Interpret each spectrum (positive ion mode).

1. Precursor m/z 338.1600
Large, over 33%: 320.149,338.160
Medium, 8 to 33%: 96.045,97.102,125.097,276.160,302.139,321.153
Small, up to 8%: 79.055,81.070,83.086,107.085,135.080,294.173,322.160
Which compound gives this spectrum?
Composition C17H24NO6+; not identified further. It comes off at 3.3 min.

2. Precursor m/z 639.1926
Large, over 33%: 207.065 [C11H11O4+],331.082 [C17H15O7+]
Medium, 8 to 33%: 175.039 [C10H7O3+],332.085
Small, up to 8%: 147.045,181.050 [C9H9O4+],208.069,493.132
Which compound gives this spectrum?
Likely formula C29H34O16 ([M+H]+, ion C29H35O16+). Class: Flavonoids. (p = 0.74). It comes off at 3.7 min.

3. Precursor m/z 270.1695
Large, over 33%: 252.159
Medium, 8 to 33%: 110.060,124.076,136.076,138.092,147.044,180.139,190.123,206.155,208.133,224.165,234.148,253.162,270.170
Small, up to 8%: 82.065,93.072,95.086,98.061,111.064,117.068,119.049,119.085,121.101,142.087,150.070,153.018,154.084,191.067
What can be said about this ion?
Best ion formula, uncertain: C14H24NO4+. It comes off at 3.5 min.

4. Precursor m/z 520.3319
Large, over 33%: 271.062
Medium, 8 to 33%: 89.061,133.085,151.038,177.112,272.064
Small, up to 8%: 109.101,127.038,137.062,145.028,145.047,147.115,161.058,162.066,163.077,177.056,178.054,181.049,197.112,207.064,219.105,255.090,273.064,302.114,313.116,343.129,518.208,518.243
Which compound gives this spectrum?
Composition C22H50NO12+; not identified further. This scan alone may not settle the call. It comes off at 3.3 min.

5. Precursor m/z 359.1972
Large, over 33%: 144.082 [C10H10N+],168.081 [C12H10N+],180.081 [C13H10N+],286.181 [C18H24NO2+],324.160 [C20H22NO3+],342.170
Medium, 8 to 33%: 130.065 [C9H8N+],132.081 [C9H10N+],145.085,146.061 [C9H8NO+],156.081 [C11H10N+],169.087,170.096 [C12H12N+],181.086,182.098 [C13H12N+],188.072 [C11H10NO2+],196.076 [C13H10NO+],278.153,282.149 [C18H20NO2+],287.185,296.164 [C19H22NO2+],298.181 [C19H24NO2+],306.148,325.163,343.173
Small, up to 8%: 158.097 [C11H12N+],260.145 [C19H18N+],284.162
Which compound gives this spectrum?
Likely formula C20H26N2O4 ([M+H]+, ion C20H27N2O4+). (p = 0.86). It comes off at 3.9 min.
Candidates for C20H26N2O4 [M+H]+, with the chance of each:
  O=C(O)CCCCCCCC1NC(C(=O)O)Cc2c1[nH]c1ccccc21 (in silico), p=0.15
  none of these, p=0.85

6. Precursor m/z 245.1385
Large, over 33%: 79.055 [C6H7+],81.034 [C5H5O+],81.070 [C6H9+],91.055 [C7H7+],93.071 [C7H9+],107.049 [C7H7O+],107.086 [C8H11+],117.070 [C9H9+],119.085 [C9H11+],121.102 [C9H13+],131.085 [C10H11+],135.117 [C10H15+],145.065 [C10H9O+],145.101 [C11H13+],155.086 [C12H11+],163.111 [C11H15O+],173.096 [C12H13O+]
Medium, 8 to 33%: 83.050 [C5H7O+],95.050 [C6H7O+],95.086 [C7H11+],97.066 [C6H9O+],105.071 [C8H9+],109.066 [C7H9O+],111.043,111.082 [C7H11O+],121.066,149.096 [C10H13O+],153.129 [C10H17O+]
What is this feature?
Likely formula C12H20O5 ([M+H]+, ion C12H21O5+). (p = 0.89). It comes off at 3.7 min.

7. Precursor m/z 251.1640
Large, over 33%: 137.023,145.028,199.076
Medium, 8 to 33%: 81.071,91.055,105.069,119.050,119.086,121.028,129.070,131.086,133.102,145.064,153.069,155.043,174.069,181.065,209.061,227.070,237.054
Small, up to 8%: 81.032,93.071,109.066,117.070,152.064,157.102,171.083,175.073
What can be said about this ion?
Small ions: 137.023 C7H5O3+, 133.102 C10H13+, 121.028 C7H5O2+, 119.086 C9H11+, 117.070 C9H9+. It comes off at 4.0 min.

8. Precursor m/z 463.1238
Large, over 33%: 151.039 [C8H7O3+],287.056 [C15H11O6+],313.072 [C17H13O6+],343.082 [C18H15O7+],367.084
Medium, 8 to 33%: 137.059,163.039 [C9H7O3+],177.056,181.051,203.081,271.058,301.071 [C16H13O6+],303.047,314.078 [C17H14O6+•],325.067,328.058 [C17H12O7+•],339.086,344.087,353.104,368.082,379.077,381.099 [C21H17O7+],409.088,427.102 [C22H19O9+],460.250,461.231
Small, up to 8%: 339.046,391.081
Best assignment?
Composition C22H23O11+; not identified further. This scan alone may not settle the call. (p = 0.96). It comes off at 3.5 min.

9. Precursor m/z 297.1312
Large, over 33%: 85.029 [C4H5O2+],237.110 [C11H18NaO4+],265.104,297.132 [C13H22NaO6+ precursor]
Medium, 8 to 33%: 69.034 [C4H5O+],73.028 [C3H5O2+],81.034 [C5H5O+],97.029 [C5H5O2+],107.087,115.040 [C5H7O3+],123.083,124.082,125.095,127.038,131.083,133.050 [C5H9O4+],135.082 [C9H11O+],149.098,173.134,192.065,222.147,266.188
Small, up to 8%: 105.069 [C8H9+],109.029 [C6H5O2+],121.066 [C8H9O+],145.096,175.072 [C9H12NaO2+],197.090
Annotation?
Best ion formula, uncertain: C13H22NaO6+. This spectrum alone may not be enough to confirm it. (p = 0.65). It comes off at 3.8 min.
Candidates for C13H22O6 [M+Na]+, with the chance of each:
  2,2-bis(acetyloxymethyl)pentyl acetate, CCCC(COC(C)=O)(COC(C)=O)COC(C)=O, p=0.13
  none of these, p=0.87

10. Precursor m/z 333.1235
Large, over 33%: 317.092 [C19H13N2O3+],333.123 [C20H17N2O3+ precursor]
Medium, 8 to 33%: 137.059,151.076 [C9H11O2+],197.070,289.099,303.078 [C18H11N2O3+],318.099
Small, up to 8%: 91.056,136.060,161.060 [C10H9O2+],163.075 [C10H11O2+],167.085 [C13H11+],189.093,195.082 [C14H11O+],198.074,225.088,227.106,253.087 [C16H13O3+],253.123,269.083,285.113,288.089,290.099,291.144,304.089,316.189,319.103
Best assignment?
Likely formula C20H16N2O3 ([M+H]+, ion C20H17N2O3+). (p = 0.83). It comes off at 3.4 min.

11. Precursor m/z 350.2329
Large, over 33%: 332.223 [C20H30NO3+],350.234 [C20H32NO4+ precursor]
Medium, 8 to 33%: 286.220,304.235,314.211,315.216,333.226,335.235,348.215
Small, up to 8%: 91.054 [C7H7+],107.086 [C8H11+],121.100,131.050 [C9H7O+],137.057,145.032,145.103,147.048,159.088,167.071 [C9H11O3+],175.040,177.058,192.082,207.066,221.138,262.173,317.219,330.208,331.209
Annotation?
Likely formula C20H31NO4 ([M+H]+, ion C20H32NO4+). (p = 0.78). It comes off at 4.0 min.

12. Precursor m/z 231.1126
Large, over 33%: 159.092 [C10H11N2+],187.087 [C11H11N2O+],215.082 [C12H11N2O2+],216.089,231.113 [C13H15N2O2+ precursor]
Medium, 8 to 33%: 160.097,171.093 [C11H11N2+],173.072,188.094,199.086 [C12H11N2O+],217.093
Small, up to 8%: 107.060 [C6H7N2+],108.068,124.051,125.070 [C6H9N2O+],126.043,133.074,137.060,145.078,167.061 [C11H7N2+],185.073
Identity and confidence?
Likely formula C13H14N2O2 ([M+H]+, ion C13H15N2O2+). (p = 0.77). It comes off at 3.6 min.

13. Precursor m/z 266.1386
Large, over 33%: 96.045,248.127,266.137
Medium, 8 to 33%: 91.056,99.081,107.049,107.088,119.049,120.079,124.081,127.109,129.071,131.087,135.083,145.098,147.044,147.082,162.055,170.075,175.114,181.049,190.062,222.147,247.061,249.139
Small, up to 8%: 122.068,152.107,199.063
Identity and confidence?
Small ions: 152.107 C9H14NO+, 129.071 C10H9+, 99.081 C6H11O+, 96.045 C5H6NO+. It comes off at 3.4 min.

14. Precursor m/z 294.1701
Large, over 33%: 191.071 [C11H11O3+ (*C(=O)C=Cc1ccc(OC)c(OC)c1)],235.096 [C13H15O4+ (*CCOC(=O)C=Cc1ccc(OC)c(OC)c1)],276.159,294.171 [C16H24NO4+ precursor]
Medium, 8 to 33%: 96.046 [C5H6NO+],97.101 [C7H13+],107.086 [C8H11+],120.080,125.096 [C8H13O+],136.061 [C4H10NO4+],148.052 [C9H8O2+•],163.076 [C10H11O2+ (*C=Cc1ccc(OC)c(OC)c1)],190.086 [C11H12NO2+],192.073,236.098,263.073,277.166,292.182
Small, up to 8%: 79.054 [C6H7+],109.099,123.046,135.062,135.118 [C10H15+],147.044 [C9H7O2+ coumaroyl acylium],181.050 [C9H9O4+],248.166 [C15H22NO2+],251.121,278.136
What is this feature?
[M]+ of C16H24NO4, probably COc1ccc(C=CC(=O)OCC[N+](C)(C)C)cc1OC. Class: Cinnamic acids and derivatives. (p = 0.80). It comes off at 3.3 min.
Candidates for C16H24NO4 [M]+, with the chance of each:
  COc1ccc(C=CC(=O)OCC[N+](C)(C)C)cc1OC, p=0.80
  none of these, p=0.20

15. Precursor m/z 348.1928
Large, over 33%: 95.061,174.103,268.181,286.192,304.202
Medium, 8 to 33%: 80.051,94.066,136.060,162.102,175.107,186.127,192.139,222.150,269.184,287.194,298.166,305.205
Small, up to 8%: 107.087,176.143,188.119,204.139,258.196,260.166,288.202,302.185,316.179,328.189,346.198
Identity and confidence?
Small ions: 174.103 C10H12N3+. Ranked ion formulas (unconfirmed): C18H26N3O4+, score 0.18. It comes off at 3.7 min.

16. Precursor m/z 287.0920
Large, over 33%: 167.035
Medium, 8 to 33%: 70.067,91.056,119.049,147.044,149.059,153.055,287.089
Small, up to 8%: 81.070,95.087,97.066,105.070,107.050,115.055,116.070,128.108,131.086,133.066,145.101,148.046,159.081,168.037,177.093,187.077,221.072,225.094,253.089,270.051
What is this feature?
Small ions: 153.055 C8H9O3+, 131.086 C10H11+, 128.108 C7H14NO+, 105.070 C8H9+, 81.070 C6H9+. It comes off at 3.7 min.

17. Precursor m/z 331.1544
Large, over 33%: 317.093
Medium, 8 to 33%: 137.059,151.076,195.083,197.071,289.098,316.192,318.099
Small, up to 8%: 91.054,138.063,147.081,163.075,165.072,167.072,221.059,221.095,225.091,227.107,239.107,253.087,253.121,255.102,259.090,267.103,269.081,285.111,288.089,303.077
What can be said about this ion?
Best ion formula, uncertain: C19H23O5+. Much of the strong signal is not assigned to this ion. It comes off at 3.4 min.

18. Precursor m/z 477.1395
Large, over 33%: 327.087 [C18H15O6+],357.097 [C19H17O7+]
Medium, 8 to 33%: 328.090,353.103 [C20H17O6+],358.100,367.118 [C21H19O6+],381.098 [C21H17O7+],393.099 [C22H17O7+],405.098 [C23H17O7+],423.108 [C23H19O8+],441.119 [C23H21O9+]
Small, up to 8%: 297.075,315.086 [C17H15O6+],329.093,338.080,342.075,352.096,354.108,368.122,382.101,395.112 [C22H19O7+],406.100,411.108 [C22H19O8+],424.111,442.120
What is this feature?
[M+H]+ of C23H24O11; probably COc1cc(-c2cc(=O)c3c(O)c(C4OC(CO)C(O)C(O)C4O)c(OC)cc3o2)ccc1O or a near isomer. (p = 0.82). It comes off at 3.5 min.

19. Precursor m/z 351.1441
Large, over 33%: 163.076 [C10H11O2+],191.070 [C11H11O3+]
Medium, 8 to 33%: 123.044 [C7H7O2+],148.052,149.059 [C9H9O2+],167.070 [C9H11O3+],176.048 [C10H8O3+•],182.057 [C9H10O4+•],192.076,197.081 [C10H13O4+],221.080
Small, up to 8%: 103.055,121.065 [C8H9O+],131.049 [C9H7O+],135.080 [C9H11O+],137.059 [C8H9O2+],139.075,154.064,164.079,177.053,183.061,206.057,217.085,223.098,249.110,286.177,304.192,349.212
Best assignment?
Likely formula C18H22O7 ([M+H]+, ion C18H23O7+). (p = 0.86). It comes off at 3.8 min.

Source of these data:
Source given for the study: Rhinoceros
Acquired on: maXis
Preparation in this study: Serum extracted with methanol; C18 reversed-phase UHPLC on Bruker maXis Q-TOF, positive mode LC-MS/MS.
Study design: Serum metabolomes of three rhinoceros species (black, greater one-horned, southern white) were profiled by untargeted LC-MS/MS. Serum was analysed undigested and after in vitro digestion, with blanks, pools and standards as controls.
Study: SD Zoo - Rhino serum - 2020
